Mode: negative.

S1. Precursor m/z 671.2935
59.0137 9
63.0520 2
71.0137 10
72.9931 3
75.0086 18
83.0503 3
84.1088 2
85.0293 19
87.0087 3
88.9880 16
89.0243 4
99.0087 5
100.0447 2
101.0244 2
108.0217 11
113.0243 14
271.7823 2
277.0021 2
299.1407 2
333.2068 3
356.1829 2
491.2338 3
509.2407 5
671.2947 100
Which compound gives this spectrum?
Best ion formula, uncertain: C32H47O15-. Collision energy 27.5.
Peak formulas, by exact mass: m/z 59.0137 C2H3O2- | m/z 71.0137 C3H3O2- | m/z 72.9931 C2HO3- | m/z 75.0086 C2H3O3- | m/z 83.0503 C5H7O- | m/z 85.0293 C4H5O2- | m/z 87.0087 C3H3O3- | m/z 88.9880 C2HO4- | m/z 89.0243 C3H5O3- | m/z 99.0087 C4H3O3- | m/z 101.0244 C4H5O3- | m/z 108.0217 C6H4O2-• | m/z 113.0243 C5H5O3- | m/z 333.2068 C20H29O4- | m/z 356.1829 C18H28O7-• | m/z 491.2338 C19H39O14- | m/z 509.2407 C26H37O10- | m/z 671.2947 C32H47O15- precursor

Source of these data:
Organism listed for the study: Coptis chinensis
Acquired on: Q Exactive
Data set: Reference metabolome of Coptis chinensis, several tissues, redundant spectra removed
